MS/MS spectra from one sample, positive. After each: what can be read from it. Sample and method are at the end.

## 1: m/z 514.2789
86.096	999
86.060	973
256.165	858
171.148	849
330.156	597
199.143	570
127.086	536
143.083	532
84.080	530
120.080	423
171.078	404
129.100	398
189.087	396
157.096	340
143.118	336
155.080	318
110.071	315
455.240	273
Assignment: Fragments with one fitting formula: 143.118 C7H15N2O+, 86.096 C5H12N+, 86.060 C4H8NO+, 84.080 C5H10N+. Commonly read as 86.096 (leucine or isoleucine immonium), 84.080 (lysine or pipecolate immonium), though other structures fit. No formula scored well. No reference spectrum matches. Elutes at 2.3 min.

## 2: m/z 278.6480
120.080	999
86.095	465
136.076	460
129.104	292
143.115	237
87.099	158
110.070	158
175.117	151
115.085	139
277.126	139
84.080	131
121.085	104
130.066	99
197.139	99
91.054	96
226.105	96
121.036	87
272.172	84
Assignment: No formula scored well. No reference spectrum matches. Elutes at 2.3 min.

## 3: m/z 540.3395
427.256	999
211.145	698	C11H19N2O2+
540.337	630	precursor
86.097	412	C5H12N+
183.149	340	C10H19N2O+
120.078	228
129.102	218	C6H13N2O+
330.204	209
110.070	188	C5H8N3+
428.257	142
84.081	131	C5H10N+
421.274	111
312.195	98
173.091	90	C7H13N2O3+
127.088	83
98.060	82	C5H8NO+
538.277	77
331.206	75
Assignment: Ion C26H46N5O7+, likely [M+H]+ of C26H45N5O7; structure open. Elutes at 2.5 min.
Candidates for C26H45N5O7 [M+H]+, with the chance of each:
- CCC(C)C(N)C(=O)N1CCCC1C(=O)N1CCCC1C(=O)NC(CC(C)C)C(=O)NC(C(=O)O)C(C)O: 15%
- CCC(C)C(N)C(=O)N1CCCC1C(=O)N1CCCC1C(=O)NC(C(=O)NC(C(=O)O)C(C)O)C(C)CC (in silico): 11%
- other: 74%

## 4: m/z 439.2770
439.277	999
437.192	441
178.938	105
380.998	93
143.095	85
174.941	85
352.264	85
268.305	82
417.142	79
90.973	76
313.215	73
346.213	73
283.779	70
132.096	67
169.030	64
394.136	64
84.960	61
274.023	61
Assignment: Ion formula C21H40N2NaO6+; adduct and structure open. Another ion of the same compound would help confirm this. Elutes at 4.4 min.

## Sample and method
Source given for the study: Homo sapiens
MS platform: maXis
Study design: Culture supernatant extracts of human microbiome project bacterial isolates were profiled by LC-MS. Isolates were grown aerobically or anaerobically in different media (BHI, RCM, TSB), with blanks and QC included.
Sample metadata: setting: anaerobic; medium: reinforced clostridial medium; method: C18 reverse phase, positive ESI, maXis Impact HD; strain: Prevotella sp. F0295; extract: SPE, 100% methanol elution; material: culture supernatant
Study: HMP cultures full set
Repository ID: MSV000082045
